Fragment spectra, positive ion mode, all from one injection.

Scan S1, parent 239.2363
Mz = 57.0705; h = 37; assignment = C4H9+
Mz = 59.0498; h = 45; assignment = C3H7O+
Mz = 67.0548; h = 15; assignment = C5H7+
Mz = 69.0706; h = 9; assignment = C5H9+
Mz = 71.0860; h = 15; assignment = C5H11+
Mz = 81.0703; h = 31; assignment = C6H9+
Mz = 83.0858; h = 7; assignment = C6H11+
Mz = 85.1019; h = 7; assignment = C6H13+
Mz = 95.0862; h = 51; assignment = C7H11+
Mz = 103.0757; h = 25
Mz = 105.0337; h = 100
Mz = 109.1013; h = 23; assignment = C8H13+
Mz = 157.9604; h = 7
Mz = 163.0750; h = 80
Mz = 175.1652; h = 6
ID: Composition C16H31O+; not identified further. Likely class: Fatty Acyls. Estimated probability 1.00. RT 11.1 min.

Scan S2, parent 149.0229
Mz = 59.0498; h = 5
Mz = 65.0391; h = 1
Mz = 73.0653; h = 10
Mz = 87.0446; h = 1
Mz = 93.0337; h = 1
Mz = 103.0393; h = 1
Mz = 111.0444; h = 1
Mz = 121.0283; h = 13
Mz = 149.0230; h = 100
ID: Composition C8H5O3+; not identified further. Possibly formed in the source. RT 11.1 min.

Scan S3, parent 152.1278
Mz = 57.0341; h = 6; assignment = C3H5O+ (loss of C3H13NO2)
Mz = 59.0499; h = 27; assignment = C3H7O+ (loss of C3H11NO2)
Mz = 69.0340; h = 22; assignment = C4H5O+ (loss of C2H13NO2)
Mz = 73.0654; h = 100; assignment = C4H9O+ from *CCOCC
Mz = 79.0548; h = 3
Mz = 89.0602; h = 50; assignment = C4H9O2+ (loss of C2H9NO)
Mz = 93.0697; h = 4
Mz = 117.0911; h = 14; assignment = C6H13O2+ (loss of H2O + NH3)
Mz = 135.1013; h = 31; assignment = C6H15O3+ (loss of NH3)
ID: [M+NH4]+ of C6H14O3, probably 2-(2-Ethoxyethoxy)ethanol, CCOCCOCCO. Likely class: Organooxygen compounds. Estimated probability 0.78. RT 11.2 min.
Chance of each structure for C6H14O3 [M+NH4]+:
2-(2-Ethoxyethoxy)ethanol, CCOCCOCCO 78%
not listed 22%

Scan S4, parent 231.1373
Mz = 66.9368; h = 5
Mz = 69.0705; h = 28; assignment = C5H9+
Mz = 80.0386; h = 5
Mz = 101.0597; h = 7; assignment = C5H9O2+
Mz = 113.9339; h = 6
Mz = 117.1089; h = 6
Mz = 141.9799; h = 6
Mz = 175.0748; h = 100; assignment = C11H11O2+ (loss of C4H8)
Mz = 176.0785; h = 7
Mz = 231.1379; h = 33; assignment = C15H19O2+ precursor
ID: C15H19O2+; most likely C15H18O2 as [M+H]+. No structure assigned. Estimated probability 0.85. RT 11.2 min.

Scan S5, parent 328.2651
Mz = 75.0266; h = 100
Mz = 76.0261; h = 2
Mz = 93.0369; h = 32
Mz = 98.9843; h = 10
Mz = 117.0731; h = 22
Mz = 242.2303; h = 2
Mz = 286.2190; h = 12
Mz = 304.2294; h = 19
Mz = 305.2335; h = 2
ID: Mass differences fit C3H6 to 286.2190. Tentative formulas, best first: C19H38NOS+, score 0.29. RT 11.3 min.

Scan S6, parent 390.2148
Mz = 57.0706; h = 6; assignment = C4H9+
Mz = 71.0861; h = 11; assignment = C5H11+
Mz = 97.9766; h = 6
Mz = 113.9329; h = 6
Mz = 149.0232; h = 100
Mz = 254.0914; h = 27; assignment = C14H12N3O2+
Mz = 261.1111; h = 6
Mz = 266.0920; h = 46; assignment = C15H12N3O2+
Mz = 322.1527; h = 7
Mz = 334.1546; h = 28; assignment = C20H20N3O2+ (loss of C4H8)
Mz = 359.7578; h = 8
ID: C24H28N3O2+; most likely C24H27N3O2 as [M+H]+. No structure assigned. Likely class: Indoles and derivatives. Estimated probability 0.93. RT 11.3 min.
Chance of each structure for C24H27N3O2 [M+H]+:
C=CC(C)(C)c1[nH]c2ccc(CC=C(C)C)cc2c1C=c1nc(O)c(=C)[nH]c1=O 8%
C=CC(C)(C)c1[nH]c2c(CC=C(C)C)cccc2c1C=c1nc(O)c(=C)[nH]c1=O 6%
C=CC(C)(C)c1[nH]c2cc(CC=C(C)C)ccc2c1C=c1nc(O)c(=C)nc1O 6%
not listed 80%

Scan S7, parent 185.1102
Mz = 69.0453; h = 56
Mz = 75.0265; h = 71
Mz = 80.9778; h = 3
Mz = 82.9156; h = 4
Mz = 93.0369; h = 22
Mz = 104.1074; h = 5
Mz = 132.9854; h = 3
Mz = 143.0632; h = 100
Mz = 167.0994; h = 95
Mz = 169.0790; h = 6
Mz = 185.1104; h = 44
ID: Mass differences fit H2O to 167.0994, C3H6 to 143.0632. By mass alone: 69.0453 C3H5N2+. RT 11.3 min.

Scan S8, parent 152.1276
Mz = 59.0498; h = 28; assignment = C3H7O+ (loss of C3H11NO2)
Mz = 69.0341; h = 13; assignment = C4H5O+ (loss of C2H13NO2)
Mz = 73.0655; h = 100; assignment = C4H9O+ from *CCOCC
Mz = 89.0601; h = 35; assignment = C4H9O2+ (loss of C2H9NO)
Mz = 93.0700; h = 6
Mz = 117.0910; h = 9; assignment = C6H13O2+ (loss of H2O + NH3)
Mz = 127.9102; h = 7
Mz = 135.1016; h = 38; assignment = C6H15O3+ (loss of NH3)
ID: [M+NH4]+ of C6H14O3, probably 2-(2-Ethoxyethoxy)ethanol, CCOCCOCCO. Likely class: Organooxygen compounds. Estimated probability 0.80. RT 11.4 min.
Chance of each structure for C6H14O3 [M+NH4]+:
2-(2-Ethoxyethoxy)ethanol, CCOCCOCCO 80%
not listed 20%

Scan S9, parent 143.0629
Mz = 55.0550; h = 5; assignment = C4H7+ (loss of C2H4N2S)
Mz = 59.0499; h = 7
Mz = 69.0453; h = 51; assignment = C3H5N2+ (loss of C3H6S)
Mz = 75.0266; h = 12; assignment = C3H7S+ (loss of C3H4N2)
Mz = 90.0217; h = 6
Mz = 93.0370; h = 8
Mz = 97.1014; h = 7
Mz = 125.0961; h = 8
Mz = 143.0630; h = 100; assignment = C6H11N2S+ precursor
ID: C6H11N2S+; most likely C6H10N2S as [M+H]+. No structure assigned. This scan alone may not settle the call. Estimated probability 0.83. RT 11.4 min.
Chance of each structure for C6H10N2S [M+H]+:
3-imidazol-1-ylpropane-1-thiol, SCCCn1ccnc1 21%
1-imidazol-1-ylpropane-2-thiol, CC(S)Cn1ccnc1 3%
not listed 76%

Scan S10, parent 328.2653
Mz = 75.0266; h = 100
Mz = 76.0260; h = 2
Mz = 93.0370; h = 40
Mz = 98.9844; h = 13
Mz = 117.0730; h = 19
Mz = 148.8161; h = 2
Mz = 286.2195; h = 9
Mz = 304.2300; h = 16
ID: Tentative formulas, best first: C19H38NOS+, score 0.57. Top candidate: [M+H]+ of C19H37NOS. Under C19H38NOS+: fragment formulas: 286.2195 C16H32NOS+, 117.0730 C6H13S+, 93.0370 C3H9OS+, 75.0266 C3H7S+. RT 11.4 min.

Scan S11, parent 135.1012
Mz = 59.0498; h = 2
Mz = 73.0653; h = 100; assignment = C4H9O+ from *CCOCC
Mz = 74.0686; h = 1
Mz = 89.0600; h = 22; assignment = C4H9O2+ (loss of C2H6O)
Mz = 117.0912; h = 2
ID: [M+H]+ of C6H14O3, probably 2-(2-Ethoxyethoxy)ethanol, CCOCCOCCO. Likely class: Organooxygen compounds. Estimated probability 0.80. RT 11.4 min.
Chance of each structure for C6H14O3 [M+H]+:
2-(2-Ethoxyethoxy)ethanol, CCOCCOCCO 80%
not listed 20%

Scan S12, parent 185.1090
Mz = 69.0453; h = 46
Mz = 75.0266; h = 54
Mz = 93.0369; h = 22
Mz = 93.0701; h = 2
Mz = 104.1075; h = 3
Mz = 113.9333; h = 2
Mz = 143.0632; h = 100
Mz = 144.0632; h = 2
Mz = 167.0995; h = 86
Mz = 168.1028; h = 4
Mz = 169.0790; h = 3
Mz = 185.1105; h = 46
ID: Mass differences fit H2O to 167.0995, C3H6 to 143.0632. RT 11.5 min.

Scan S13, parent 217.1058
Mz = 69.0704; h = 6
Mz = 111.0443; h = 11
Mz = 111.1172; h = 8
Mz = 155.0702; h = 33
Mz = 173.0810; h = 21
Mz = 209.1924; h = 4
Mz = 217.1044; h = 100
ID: Tentative formulas, best first: C10H17O5+, score 0.66. Top candidate: [M+H]+ of C10H16O5. Under C10H17O5+: peaks explained: 173.0810 C8H13O4+, 155.0702 C8H11O3+, 111.1172 C8H15+, 111.0443 C6H7O2+, 69.0704 C5H9+. RT 11.5 min.

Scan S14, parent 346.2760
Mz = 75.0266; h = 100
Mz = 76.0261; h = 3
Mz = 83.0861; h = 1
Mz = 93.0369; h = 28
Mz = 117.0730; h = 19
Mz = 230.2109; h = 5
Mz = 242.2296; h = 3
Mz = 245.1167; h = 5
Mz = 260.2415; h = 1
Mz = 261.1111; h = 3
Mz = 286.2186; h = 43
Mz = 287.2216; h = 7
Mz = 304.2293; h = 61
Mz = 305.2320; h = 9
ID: Mass differences fit C3H6 to 304.2293. Tentative formulas, best first: C19H40NO2S+, score 0.22. RT 11.5 min.

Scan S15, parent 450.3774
Mz = 57.0340; h = 22; assignment = C3H5O+
Mz = 57.0704; h = 5; assignment = C4H9+
Mz = 67.0548; h = 6; assignment = C5H7+
Mz = 69.0704; h = 6; assignment = C5H9+
Mz = 70.0941; h = 5
Mz = 71.0861; h = 7; assignment = C5H11+
Mz = 75.0445; h = 27; assignment = C3H7O2+
Mz = 81.0703; h = 24; assignment = C6H9+
Mz = 83.0860; h = 21; assignment = C6H11+
Mz = 95.0858; h = 28; assignment = C7H11+
Mz = 97.1014; h = 9; assignment = C7H13+
Mz = 109.1013; h = 9; assignment = C8H13+
Mz = 123.1167; h = 7; assignment = C9H15+
Mz = 137.1320; h = 9; assignment = C10H17+
Mz = 322.1441; h = 6
Mz = 332.8552; h = 6
Mz = 341.3038; h = 100; assignment = C21H41O3+
Mz = 342.3070; h = 8
ID: Tentatively 3-(2,3-Dihydroxypropoxy)-2-hydroxypropyl stearate, CCCCCCCCCCCCCCCCCC(=O)OCC(O)COCC(O)CO or a related isomer (C24H48O6, [M+NH4]+). Likely class: Glycerolipids. Estimated probability 0.52. RT 11.5 min.
Chance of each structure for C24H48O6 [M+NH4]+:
3-(2,3-Dihydroxypropoxy)-2-hydroxypropyl stearate, CCCCCCCCCCCCCCCCCC(=O)OCC(O)COCC(O)CO 27%
CCCCCCCCCCCCCCCCCC(=O)OC(CO)COCC(O)CO 8%
CC(C)CCCCCCCCCCCCCCC(=O)OCC(O)COCC(O)CO 4%
not listed 61%

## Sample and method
Organisms in the study include: Bacteria, Fungi
Mass spectrometer: Q Exactive Plus
Setting: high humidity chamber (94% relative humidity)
Material: building material coupon swab
Study: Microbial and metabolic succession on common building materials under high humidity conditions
Keywords: metabolomics, built environment
